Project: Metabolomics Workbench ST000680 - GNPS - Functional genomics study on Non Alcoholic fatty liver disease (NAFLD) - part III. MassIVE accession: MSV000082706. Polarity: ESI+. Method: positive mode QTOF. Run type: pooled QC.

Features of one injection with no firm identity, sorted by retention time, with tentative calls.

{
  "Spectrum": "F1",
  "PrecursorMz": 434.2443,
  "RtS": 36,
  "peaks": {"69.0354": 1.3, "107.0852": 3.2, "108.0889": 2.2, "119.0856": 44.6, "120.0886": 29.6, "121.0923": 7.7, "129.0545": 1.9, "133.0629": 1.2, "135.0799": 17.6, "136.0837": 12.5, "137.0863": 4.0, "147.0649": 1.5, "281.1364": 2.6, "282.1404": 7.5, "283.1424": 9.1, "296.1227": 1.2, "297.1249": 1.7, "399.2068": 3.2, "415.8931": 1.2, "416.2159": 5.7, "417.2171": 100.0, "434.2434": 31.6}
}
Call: Neutral losses: NH3 to 417.2171. Fragments with one fitting formula: 119.0856 C9H11+. Formula candidates: C26H32N3O3+ (score 0.26, explains 74%).

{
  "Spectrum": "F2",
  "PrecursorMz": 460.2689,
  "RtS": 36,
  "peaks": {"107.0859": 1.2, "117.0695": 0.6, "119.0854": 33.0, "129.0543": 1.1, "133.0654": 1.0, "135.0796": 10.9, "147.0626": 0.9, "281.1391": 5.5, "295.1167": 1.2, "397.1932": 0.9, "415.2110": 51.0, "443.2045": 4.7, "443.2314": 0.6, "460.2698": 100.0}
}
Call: Best ion formula, uncertain: C26H38NO6+. Confidence 0.59.
Fragment ions: 119.0854 = C9H11+ | 135.0796 = C9H11O+ | 281.1391 = C15H21O5+ | 415.2110 = C24H31O6+ | 460.2698 = C26H38NO6+ (precursor)

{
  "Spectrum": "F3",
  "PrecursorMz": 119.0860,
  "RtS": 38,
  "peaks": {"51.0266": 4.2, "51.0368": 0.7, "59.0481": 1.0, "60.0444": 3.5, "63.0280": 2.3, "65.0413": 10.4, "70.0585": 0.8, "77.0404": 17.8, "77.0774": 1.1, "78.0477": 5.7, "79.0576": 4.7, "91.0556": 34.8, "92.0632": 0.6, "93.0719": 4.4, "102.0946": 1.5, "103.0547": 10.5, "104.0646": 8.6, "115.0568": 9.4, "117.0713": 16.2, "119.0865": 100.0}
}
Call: Best ion formula, uncertain: C9H11+. Possibly formed in the source.

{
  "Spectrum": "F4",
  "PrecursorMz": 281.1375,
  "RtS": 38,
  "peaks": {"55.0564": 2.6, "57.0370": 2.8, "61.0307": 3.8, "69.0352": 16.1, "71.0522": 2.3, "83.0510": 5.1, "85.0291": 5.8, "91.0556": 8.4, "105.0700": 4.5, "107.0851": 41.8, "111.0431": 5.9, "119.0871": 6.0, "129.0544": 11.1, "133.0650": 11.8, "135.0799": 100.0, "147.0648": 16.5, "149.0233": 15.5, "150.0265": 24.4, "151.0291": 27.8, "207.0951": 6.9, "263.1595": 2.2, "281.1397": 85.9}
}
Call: Ion C15H21O5+, likely [M+H]+ of C15H20O5; structure open. Confidence 0.75.
Fragment ions: 85.0291 = C4H5O2+ | 105.0700 = C8H9+ | 107.0851 = C8H11+ | 111.0431 = C6H7O2+ | 129.0544 = C6H9O3+ | 133.0650 = C9H9O+ | 135.0799 = C9H11O+ | 147.0648 = C6H11O4+ | 149.0233 = C8H5O3+ | 281.1397 = C15H21O5+ (precursor)

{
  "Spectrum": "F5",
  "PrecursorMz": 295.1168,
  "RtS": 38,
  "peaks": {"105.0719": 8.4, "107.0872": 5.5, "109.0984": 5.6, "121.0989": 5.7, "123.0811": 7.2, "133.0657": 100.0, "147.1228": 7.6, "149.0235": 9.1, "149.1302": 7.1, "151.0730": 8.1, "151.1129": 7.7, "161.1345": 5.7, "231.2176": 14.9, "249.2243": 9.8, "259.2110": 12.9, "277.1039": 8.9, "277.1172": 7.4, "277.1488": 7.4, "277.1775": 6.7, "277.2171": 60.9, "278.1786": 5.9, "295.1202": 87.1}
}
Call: Neutral losses: C6H10O5 to 133.0657. Fragments with one fitting formula: 123.0811 C8H11O+.

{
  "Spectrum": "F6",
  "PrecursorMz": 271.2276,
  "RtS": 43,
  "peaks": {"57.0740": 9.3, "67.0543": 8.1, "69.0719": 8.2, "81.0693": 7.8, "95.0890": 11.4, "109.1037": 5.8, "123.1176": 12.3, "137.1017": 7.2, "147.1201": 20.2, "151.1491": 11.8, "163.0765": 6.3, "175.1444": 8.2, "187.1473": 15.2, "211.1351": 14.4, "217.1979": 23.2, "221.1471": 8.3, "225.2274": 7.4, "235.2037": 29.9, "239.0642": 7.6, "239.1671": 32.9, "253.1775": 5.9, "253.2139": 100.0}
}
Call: Best ion formula, uncertain: C16H31O3+. A better scan would help confirm this.

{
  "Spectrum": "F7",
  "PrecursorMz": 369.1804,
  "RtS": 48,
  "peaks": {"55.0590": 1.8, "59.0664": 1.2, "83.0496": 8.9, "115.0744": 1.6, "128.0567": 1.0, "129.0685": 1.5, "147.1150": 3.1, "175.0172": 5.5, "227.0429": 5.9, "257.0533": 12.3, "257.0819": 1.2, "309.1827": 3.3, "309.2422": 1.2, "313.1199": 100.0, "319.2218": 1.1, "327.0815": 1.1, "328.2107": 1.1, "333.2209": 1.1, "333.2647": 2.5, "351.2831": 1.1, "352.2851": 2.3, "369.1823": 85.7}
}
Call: Neutral losses: C4H8 to 313.1199. Fragments with one fitting formula: 83.0496 C5H7O+. Formula candidates: C19H30O5P+ (score 0.21, explains 46%).

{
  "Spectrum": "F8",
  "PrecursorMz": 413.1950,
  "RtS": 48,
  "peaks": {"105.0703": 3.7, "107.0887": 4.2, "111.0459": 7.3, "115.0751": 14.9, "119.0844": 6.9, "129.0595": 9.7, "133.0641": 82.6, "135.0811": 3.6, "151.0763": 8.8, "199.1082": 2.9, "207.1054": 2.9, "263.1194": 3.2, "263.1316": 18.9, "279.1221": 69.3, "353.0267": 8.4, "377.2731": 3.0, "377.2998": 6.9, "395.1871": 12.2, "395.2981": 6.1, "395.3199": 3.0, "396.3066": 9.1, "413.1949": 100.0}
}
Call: Formula candidates: C22H26FN4O3+ (score 0.86, explains 69%). The first would be C22H25FN4O3 as [M+H]+. Assuming C22H26FN4O3+: fragment formulas: 395.1871 C22H24FN4O2+, 279.1221 C16H15N4O+, 151.0763 C6H12FO3+, 133.0641 C9H9O+, 119.0844 C9H11+, 115.0751 C6H11O2+, 111.0459 C3H8FO3+.

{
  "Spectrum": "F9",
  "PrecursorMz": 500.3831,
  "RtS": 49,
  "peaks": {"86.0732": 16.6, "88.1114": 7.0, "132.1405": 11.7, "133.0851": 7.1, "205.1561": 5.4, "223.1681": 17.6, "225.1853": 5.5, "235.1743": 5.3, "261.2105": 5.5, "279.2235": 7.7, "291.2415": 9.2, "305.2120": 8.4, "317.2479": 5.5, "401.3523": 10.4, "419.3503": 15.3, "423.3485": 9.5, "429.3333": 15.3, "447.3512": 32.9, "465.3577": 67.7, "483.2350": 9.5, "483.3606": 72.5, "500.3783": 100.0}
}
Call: Fragments with one fitting formula: 88.1114 C5H14N+.

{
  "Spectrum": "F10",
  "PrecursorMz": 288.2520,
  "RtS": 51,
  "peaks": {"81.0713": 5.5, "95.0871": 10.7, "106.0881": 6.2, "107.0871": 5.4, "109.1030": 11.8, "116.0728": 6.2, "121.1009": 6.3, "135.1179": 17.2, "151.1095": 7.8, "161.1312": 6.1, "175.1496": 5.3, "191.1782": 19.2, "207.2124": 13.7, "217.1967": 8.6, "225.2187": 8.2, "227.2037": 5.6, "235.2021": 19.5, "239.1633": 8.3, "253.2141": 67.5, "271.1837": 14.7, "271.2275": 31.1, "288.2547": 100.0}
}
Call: Best ion formula, uncertain: C16H34NO3+. A better scan would help confirm this.

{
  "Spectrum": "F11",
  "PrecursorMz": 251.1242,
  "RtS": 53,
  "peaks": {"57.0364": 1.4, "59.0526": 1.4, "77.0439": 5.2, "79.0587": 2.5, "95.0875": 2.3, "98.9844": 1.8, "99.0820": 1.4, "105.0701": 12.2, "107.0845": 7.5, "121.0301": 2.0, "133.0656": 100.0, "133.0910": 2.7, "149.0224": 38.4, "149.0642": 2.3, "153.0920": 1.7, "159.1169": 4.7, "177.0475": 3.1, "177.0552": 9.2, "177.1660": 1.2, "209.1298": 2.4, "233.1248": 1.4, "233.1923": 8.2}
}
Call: Fragments with one fitting formula: 107.0845 C8H11+.

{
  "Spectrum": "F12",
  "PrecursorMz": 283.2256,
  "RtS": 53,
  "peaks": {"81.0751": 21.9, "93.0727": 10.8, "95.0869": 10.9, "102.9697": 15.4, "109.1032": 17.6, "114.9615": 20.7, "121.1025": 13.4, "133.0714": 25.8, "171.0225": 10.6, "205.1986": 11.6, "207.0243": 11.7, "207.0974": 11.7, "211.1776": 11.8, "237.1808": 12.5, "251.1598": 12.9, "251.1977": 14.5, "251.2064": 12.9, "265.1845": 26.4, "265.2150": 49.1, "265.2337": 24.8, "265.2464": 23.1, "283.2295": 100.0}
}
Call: Neutral losses: H2O to 265.2150.

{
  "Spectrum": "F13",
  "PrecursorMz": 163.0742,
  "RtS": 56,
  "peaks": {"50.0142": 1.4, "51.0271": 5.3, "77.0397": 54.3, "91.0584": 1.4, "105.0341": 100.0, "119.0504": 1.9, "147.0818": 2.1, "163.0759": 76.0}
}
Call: Best ion formula, uncertain: C10H11O2+. A better scan would help confirm this. Confidence 0.71.
Possible structures for C10H10O2 [M+H]+ (probability): [6-(2-methoxyethenyl)cyclohexa-2,4-dien-1-ylidene]methanone, COC=CC1C=CC=CC1=C=O, p=0.09 | 1-(7-methoxycyclohepta-1,3,4,6-tetraen-1-yl)ethanone, COC1=CC=C=CC=C1C(C)=O, p=0.08 | Benzoylacetone, CC(=O)CC(=O)c1ccccc1, p=0.06 | something else, p=0.77
Fragment ions: 105.0341 = C7H5O+ | 163.0759 = C10H11O2+ (precursor)

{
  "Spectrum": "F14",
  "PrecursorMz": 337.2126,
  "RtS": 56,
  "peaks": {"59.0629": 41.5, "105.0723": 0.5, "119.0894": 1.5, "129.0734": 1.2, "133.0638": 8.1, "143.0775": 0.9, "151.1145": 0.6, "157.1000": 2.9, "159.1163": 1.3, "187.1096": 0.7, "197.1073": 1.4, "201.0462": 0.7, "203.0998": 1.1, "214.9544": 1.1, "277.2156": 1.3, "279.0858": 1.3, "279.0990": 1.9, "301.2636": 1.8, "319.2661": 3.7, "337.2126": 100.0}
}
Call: Best ion formula, uncertain: C18H34KO3+. Another ion of the same compound would help confirm this.

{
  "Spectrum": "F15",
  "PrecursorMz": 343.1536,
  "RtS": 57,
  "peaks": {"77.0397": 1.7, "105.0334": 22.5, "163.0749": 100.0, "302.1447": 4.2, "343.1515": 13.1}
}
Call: Tentatively Di(propylene glycol) dibenzoate, CC(COCC(C)OC(=O)c1ccccc1)OC(=O)c1ccccc1 (C20H22O5, [M+H]+). Confidence 0.69.
Possible structures for C20H22O5 [M+H]+ (probability): Di(propylene glycol) dibenzoate, CC(COCC(C)OC(=O)c1ccccc1)OC(=O)c1ccccc1, p=0.69 | 2-(2-benzoyloxypropoxy)propyl benzoate, CC(COC(=O)c1ccccc1)OCC(C)OC(=O)c1ccccc1, p=0.09 | 3-(3-benzoyloxypropoxy)propyl benzoate, O=C(OCCCOCCCOC(=O)c1ccccc1)c1ccccc1, p=0.08 | 2-(1-benzoyloxypropan-2-yloxy)propyl benzoate, CC(COC(=O)c1ccccc1)OC(C)COC(=O)c1ccccc1, p=0.08 | something else, p=0.06
Fragment ions: 105.0334 = C7H5O+ | 163.0749 = C10H11O2+ | 343.1515 = C20H23O5+ (precursor)

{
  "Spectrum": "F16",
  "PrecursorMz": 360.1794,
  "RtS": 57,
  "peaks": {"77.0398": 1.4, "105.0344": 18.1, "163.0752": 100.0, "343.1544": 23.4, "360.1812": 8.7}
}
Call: Tentatively Di(propylene glycol) dibenzoate, CC(COCC(C)OC(=O)c1ccccc1)OC(=O)c1ccccc1 or a related isomer (C20H22O5, [M+NH4]+). Confidence 0.58.
Possible structures for C20H22O5 [M+NH4]+ (probability): Di(propylene glycol) dibenzoate, CC(COCC(C)OC(=O)c1ccccc1)OC(=O)c1ccccc1, p=0.40 | 3-(3-benzoyloxypropoxy)propyl benzoate, O=C(OCCCOCCCOC(=O)c1ccccc1)c1ccccc1, p=0.08 | 2-(2-benzoyloxypropoxy)propyl benzoate, CC(COC(=O)c1ccccc1)OCC(C)OC(=O)c1ccccc1, p=0.04 | 2-(1-benzoyloxypropan-2-yloxy)propyl benzoate, CC(COC(=O)c1ccccc1)OC(C)COC(=O)c1ccccc1, p=0.03 | something else, p=0.45
Fragment ions: 163.0752 = C10H11O2+ | 343.1544 = C20H23O5+ | 360.1812 = C20H26NO5+ (precursor)

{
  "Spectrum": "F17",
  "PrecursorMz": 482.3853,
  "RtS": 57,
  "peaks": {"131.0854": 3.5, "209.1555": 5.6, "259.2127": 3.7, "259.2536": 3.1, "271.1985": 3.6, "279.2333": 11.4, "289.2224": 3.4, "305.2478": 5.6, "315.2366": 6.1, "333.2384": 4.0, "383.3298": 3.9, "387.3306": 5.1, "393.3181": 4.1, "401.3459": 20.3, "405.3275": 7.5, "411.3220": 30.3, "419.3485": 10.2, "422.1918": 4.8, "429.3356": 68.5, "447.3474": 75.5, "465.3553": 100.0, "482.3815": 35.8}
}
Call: Neutral losses: H2O + NH3 to 447.3474. Formula candidates: C28H52NO5+ (score 0.36, explains 49%).

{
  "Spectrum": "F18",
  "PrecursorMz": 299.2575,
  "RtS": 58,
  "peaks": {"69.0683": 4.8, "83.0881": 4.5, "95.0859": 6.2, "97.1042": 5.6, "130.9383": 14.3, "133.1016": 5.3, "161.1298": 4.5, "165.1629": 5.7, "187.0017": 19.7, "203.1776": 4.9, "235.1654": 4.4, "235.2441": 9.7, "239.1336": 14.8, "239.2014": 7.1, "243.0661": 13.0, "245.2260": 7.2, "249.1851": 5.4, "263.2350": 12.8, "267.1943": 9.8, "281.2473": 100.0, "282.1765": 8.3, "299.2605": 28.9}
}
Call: Best ion formula, uncertain: C18H35O3+. A better scan would help confirm this. Confidence 0.89.
Possible structures for C18H34O3 [M+H]+ (probability): 10-Oxooctadecanoic acid, CCCCCCCCC(=O)CCCCCCCCC(=O)O, p=0.10 | 9-Oxooctadecanoic acid, CCCCCCCCCC(=O)CCCCCCCC(=O)O, p=0.05 | FA 18:1+1O, CCCCCCCCC1OC1CCCCCCCC(=O)O, p=0.05 | 11-Oxooctadecanoic acid, CCCCCCCC(=O)CCCCCCCCCC(=O)O, p=0.05 | 8-oxo-octadecanoic acid, CCCCCCCCCCC(=O)CCCCCCC(=O)O, p=0.03 | something else, p=0.72
Fragment ions: 95.0859 = C7H11+ | 133.1016 = C10H13+ | 165.1629 = C12H21+ | 239.2014 = C15H27O2+ | 245.2260 = C18H29+ | 281.2473 = C18H33O2+ | 299.2605 = C18H35O3+ (precursor)

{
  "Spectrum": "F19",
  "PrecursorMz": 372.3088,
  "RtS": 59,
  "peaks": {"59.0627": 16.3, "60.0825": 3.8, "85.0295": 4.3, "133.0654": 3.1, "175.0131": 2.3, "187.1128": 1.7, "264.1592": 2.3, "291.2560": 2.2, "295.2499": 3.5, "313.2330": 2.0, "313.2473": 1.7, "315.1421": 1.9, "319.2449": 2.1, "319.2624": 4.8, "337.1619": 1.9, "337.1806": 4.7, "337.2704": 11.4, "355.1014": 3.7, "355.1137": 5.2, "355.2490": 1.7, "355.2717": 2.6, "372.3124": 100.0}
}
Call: Best ion formula, uncertain: C21H42NO4+.

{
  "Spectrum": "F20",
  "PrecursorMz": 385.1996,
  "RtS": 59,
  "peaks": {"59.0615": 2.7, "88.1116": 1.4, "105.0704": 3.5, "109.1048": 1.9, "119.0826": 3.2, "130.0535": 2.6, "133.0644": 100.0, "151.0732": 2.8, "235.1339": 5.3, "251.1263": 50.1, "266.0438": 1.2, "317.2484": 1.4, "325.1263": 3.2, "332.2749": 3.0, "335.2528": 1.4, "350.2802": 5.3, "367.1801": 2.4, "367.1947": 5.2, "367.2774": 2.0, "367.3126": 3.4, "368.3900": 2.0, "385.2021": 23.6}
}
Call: Formula candidates: C23H29O5+ (score 0.64, explains 45%). Assuming C23H29O5+: main product ions: 251.1263 C14H19O4+, 235.1339 C14H19O3+, 133.0644 C9H9O+.

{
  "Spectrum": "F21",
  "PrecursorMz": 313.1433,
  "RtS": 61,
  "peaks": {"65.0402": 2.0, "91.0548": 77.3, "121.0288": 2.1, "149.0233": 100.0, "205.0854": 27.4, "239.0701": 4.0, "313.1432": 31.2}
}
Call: [M+H]+ of C19H20O4; probably Benzyl butyl phthalate, CCCCOC(=O)c1ccccc1C(=O)OCc1ccccc1 or a near isomer. Confidence 0.81.
Possible structures for C19H20O4 [M+H]+ (probability): Benzyl butyl phthalate, CCCCOC(=O)c1ccccc1C(=O)OCc1ccccc1, p=0.48 | something else, p=0.52
Fragment ions: 91.0548 = C7H7+ | 149.0233 = C8H5O3+ | 205.0854 = C12H13O3+ | 239.0701 = C15H11O3+ | 313.1432 = C19H21O4+ (precursor)

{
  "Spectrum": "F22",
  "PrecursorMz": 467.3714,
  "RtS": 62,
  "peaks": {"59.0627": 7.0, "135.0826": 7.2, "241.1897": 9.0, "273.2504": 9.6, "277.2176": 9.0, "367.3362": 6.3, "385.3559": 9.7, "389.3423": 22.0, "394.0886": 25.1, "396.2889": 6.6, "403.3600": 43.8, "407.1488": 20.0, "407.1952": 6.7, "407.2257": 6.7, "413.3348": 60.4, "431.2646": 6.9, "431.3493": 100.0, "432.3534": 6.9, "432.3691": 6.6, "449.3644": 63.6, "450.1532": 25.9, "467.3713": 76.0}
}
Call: Neutral losses: 2 H2O to 431.3493.
